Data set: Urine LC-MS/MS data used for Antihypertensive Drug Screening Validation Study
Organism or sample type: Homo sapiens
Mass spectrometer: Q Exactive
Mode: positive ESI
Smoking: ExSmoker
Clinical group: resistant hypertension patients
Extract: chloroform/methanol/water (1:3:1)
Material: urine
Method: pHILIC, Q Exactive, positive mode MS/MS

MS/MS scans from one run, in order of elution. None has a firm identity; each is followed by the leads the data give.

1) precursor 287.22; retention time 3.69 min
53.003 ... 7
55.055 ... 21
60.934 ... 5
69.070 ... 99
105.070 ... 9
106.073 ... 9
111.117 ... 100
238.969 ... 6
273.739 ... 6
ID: By mass alone: 69.070 C5H9+, 55.055 C4H7+.

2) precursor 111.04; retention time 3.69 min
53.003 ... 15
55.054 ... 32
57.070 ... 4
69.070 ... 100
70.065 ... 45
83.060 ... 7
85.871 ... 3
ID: By mass alone: 55.054 C4H7+.

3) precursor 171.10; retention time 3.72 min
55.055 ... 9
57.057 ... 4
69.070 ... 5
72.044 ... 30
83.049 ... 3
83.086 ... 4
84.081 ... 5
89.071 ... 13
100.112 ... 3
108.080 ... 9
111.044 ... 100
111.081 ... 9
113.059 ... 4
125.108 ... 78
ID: By mass alone: 125.108 C7H13N2+, 111.081 C7H11O+, 111.044 C6H7O2+, 108.080 C7H10N+, 69.070 C5H9+, 55.055 C4H7+.

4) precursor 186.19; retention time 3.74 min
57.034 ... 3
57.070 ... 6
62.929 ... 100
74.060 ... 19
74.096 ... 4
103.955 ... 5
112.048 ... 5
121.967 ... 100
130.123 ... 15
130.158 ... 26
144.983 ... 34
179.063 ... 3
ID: No annotation.

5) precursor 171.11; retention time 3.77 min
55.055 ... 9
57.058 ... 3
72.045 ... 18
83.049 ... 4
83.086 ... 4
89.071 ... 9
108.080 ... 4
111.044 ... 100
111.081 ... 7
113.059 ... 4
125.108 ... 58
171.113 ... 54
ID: By mass alone: 89.071 C3H9N2O+.

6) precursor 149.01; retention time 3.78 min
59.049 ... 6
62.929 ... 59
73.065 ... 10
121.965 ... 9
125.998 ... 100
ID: Not annotated.

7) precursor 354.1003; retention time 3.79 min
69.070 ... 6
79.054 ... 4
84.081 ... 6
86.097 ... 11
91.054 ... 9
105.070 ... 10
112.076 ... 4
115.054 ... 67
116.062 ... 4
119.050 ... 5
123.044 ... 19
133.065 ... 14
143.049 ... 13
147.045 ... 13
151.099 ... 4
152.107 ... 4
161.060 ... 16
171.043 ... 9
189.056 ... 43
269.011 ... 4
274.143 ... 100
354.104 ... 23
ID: By mass alone: 123.044 C7H7O2+, 115.054 C9H7+, 105.070 C8H9+, 91.054 C7H7+, 86.097 C5H12N+, 84.081 C5H10N+, 69.070 C5H9+.

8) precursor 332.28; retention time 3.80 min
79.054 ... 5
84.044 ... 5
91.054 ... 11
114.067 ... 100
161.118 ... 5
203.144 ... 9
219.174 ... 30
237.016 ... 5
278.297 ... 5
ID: By mass alone: 91.054 C7H7+, 79.054 C6H7+.

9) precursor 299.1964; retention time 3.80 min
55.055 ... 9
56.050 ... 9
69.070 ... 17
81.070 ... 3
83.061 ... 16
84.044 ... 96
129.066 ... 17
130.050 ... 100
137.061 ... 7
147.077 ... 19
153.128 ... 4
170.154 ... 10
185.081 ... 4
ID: By mass alone: 170.154 C10H20NO+, 147.077 C5H11N2O3+, 130.050 C5H8NO3+, 129.066 C5H9N2O2+, 84.044 C4H6NO+, 83.061 C4H7N2+, 69.070 C5H9+, 56.050 C3H6N+, 55.055 C4H7+.

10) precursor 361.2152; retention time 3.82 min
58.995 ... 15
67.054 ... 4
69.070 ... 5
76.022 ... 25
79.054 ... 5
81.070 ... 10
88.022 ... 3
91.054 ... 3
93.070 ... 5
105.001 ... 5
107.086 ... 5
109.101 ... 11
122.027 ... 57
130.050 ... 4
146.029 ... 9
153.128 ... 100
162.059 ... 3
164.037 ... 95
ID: By mass alone: 153.128 C10H17O+, 109.101 C8H13+, 81.070 C6H9+.

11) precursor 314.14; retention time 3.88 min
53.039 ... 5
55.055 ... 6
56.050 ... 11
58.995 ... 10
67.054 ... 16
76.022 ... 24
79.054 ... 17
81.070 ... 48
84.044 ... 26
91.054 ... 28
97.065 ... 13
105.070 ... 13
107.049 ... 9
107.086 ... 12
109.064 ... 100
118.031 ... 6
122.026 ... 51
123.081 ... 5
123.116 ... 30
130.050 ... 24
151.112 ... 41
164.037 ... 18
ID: By mass alone: 151.112 C10H15O+, 130.050 C5H8NO3+, 123.116 C9H15+, 123.081 C8H11O+, 107.086 C8H11+, 107.049 C7H7O+, 105.070 C8H9+, 97.065 C6H9O+, 91.054 C7H7+, 84.044 C4H6NO+, 81.070 C6H9+, 79.054 C6H7+, 67.054 C5H7+, 56.050 C3H6N+, 55.055 C4H7+, 53.039 C4H5+.

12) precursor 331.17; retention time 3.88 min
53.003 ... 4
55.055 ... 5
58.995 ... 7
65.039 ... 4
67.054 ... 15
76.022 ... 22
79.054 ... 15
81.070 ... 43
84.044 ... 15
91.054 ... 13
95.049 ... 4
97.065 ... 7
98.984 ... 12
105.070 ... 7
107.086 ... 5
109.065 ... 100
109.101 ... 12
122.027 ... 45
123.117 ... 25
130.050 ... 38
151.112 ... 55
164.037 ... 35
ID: By mass alone: 151.112 C10H15O+, 130.050 C5H8NO3+, 123.117 C9H15+, 109.101 C8H13+, 109.065 C7H9O+, 107.086 C8H11+, 105.070 C8H9+, 97.065 C6H9O+, 91.054 C7H7+, 84.044 C4H6NO+, 81.070 C6H9+, 79.054 C6H7+, 67.054 C5H7+.

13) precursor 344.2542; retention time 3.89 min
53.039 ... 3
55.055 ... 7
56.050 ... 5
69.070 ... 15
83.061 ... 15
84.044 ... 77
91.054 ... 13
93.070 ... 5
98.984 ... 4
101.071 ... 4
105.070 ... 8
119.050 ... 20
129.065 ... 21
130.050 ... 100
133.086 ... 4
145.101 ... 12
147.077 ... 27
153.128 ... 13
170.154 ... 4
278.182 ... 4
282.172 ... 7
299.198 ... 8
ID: By mass alone: 153.128 C10H17O+, 147.077 C5H11N2O3+, 130.050 C5H8NO3+, 129.065 C5H9N2O2+, 105.070 C8H9+, 91.054 C7H7+, 84.044 C4H6NO+, 83.061 C4H7N2+, 69.070 C5H9+, 55.055 C4H7+.

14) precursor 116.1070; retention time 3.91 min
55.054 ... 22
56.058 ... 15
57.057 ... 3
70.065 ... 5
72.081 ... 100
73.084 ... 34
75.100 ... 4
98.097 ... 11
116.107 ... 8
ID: By mass alone: 98.097 C6H12N+, 72.081 C4H10N+, 55.054 C4H7+.

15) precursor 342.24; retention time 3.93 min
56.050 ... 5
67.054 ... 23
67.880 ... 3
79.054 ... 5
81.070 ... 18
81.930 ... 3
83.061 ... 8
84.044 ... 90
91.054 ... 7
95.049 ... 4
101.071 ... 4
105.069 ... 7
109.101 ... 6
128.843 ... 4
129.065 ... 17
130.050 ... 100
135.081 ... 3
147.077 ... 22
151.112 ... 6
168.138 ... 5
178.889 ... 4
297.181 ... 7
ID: By mass alone: 151.112 C10H15O+, 147.077 C5H11N2O3+, 130.050 C5H8NO3+, 129.065 C5H9N2O2+, 109.101 C8H13+, 91.054 C7H7+, 84.044 C4H6NO+, 83.061 C4H7N2+, 81.070 C6H9+, 67.054 C5H7+, 56.050 C3H6N+.

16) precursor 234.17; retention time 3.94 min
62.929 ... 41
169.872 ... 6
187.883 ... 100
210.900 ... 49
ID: Reads as inorganic or metal-containing ion.

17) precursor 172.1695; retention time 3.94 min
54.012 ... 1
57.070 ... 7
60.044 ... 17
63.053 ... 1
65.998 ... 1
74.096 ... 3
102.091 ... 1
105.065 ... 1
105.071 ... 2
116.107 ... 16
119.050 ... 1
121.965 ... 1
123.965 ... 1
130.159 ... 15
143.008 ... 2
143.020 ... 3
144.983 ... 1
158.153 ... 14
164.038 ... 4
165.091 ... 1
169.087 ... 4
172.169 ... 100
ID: By mass alone: 130.159 C8H20N+, 116.107 C6H14NO+, 74.096 C4H12N+, 60.044 C2H6NO+, 57.070 C4H9+.

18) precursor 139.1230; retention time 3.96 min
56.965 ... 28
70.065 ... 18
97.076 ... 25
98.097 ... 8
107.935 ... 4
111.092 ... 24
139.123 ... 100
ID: Possibly a dimer of the ion at 70.065. By mass alone: 111.092 C6H11N2+, 98.097 C6H12N+, 97.076 C5H9N2+, 70.065 C4H8N+.

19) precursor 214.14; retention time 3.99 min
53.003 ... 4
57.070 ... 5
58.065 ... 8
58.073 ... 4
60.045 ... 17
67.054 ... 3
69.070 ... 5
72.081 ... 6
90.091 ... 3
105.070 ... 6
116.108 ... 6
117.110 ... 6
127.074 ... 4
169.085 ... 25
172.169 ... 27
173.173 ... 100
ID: By mass alone: 72.081 C4H10N+, 60.045 C2H6NO+, 58.065 C3H8N+, 57.070 C4H9+.

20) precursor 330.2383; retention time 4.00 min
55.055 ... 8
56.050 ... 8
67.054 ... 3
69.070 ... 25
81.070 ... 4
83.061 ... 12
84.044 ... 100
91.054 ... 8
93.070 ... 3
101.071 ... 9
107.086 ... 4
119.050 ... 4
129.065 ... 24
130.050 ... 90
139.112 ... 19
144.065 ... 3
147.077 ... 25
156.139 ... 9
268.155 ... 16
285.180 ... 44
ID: By mass alone: 156.139 C9H18NO+, 147.077 C5H11N2O3+, 139.112 C9H15O+, 130.050 C5H8NO3+, 101.071 C4H9N2O+, 91.054 C7H7+, 84.044 C4H6NO+, 83.061 C4H7N2+, 69.070 C5H9+, 56.050 C3H6N+, 55.055 C4H7+.

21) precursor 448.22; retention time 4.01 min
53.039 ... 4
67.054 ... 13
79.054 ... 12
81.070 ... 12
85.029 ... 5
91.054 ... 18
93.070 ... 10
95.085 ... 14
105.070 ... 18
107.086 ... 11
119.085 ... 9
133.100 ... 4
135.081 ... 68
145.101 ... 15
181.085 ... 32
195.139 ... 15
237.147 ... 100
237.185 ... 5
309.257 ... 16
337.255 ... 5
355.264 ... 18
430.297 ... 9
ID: By mass alone: 145.101 C11H13+, 119.085 C9H11+, 107.086 C8H11+, 105.070 C8H9+, 95.085 C7H11+, 93.070 C7H9+, 91.054 C7H7+, 81.070 C6H9+, 79.054 C6H7+, 67.054 C5H7+.

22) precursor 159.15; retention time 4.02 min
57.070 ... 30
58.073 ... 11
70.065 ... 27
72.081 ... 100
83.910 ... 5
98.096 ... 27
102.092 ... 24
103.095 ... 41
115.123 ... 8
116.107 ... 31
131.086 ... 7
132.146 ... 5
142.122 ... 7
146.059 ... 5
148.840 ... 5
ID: By mass alone: 115.123 C6H15N2+, 102.092 C5H12NO+, 98.096 C6H12N+, 72.081 C4H10N+, 70.065 C4H8N+, 57.070 C4H9+.
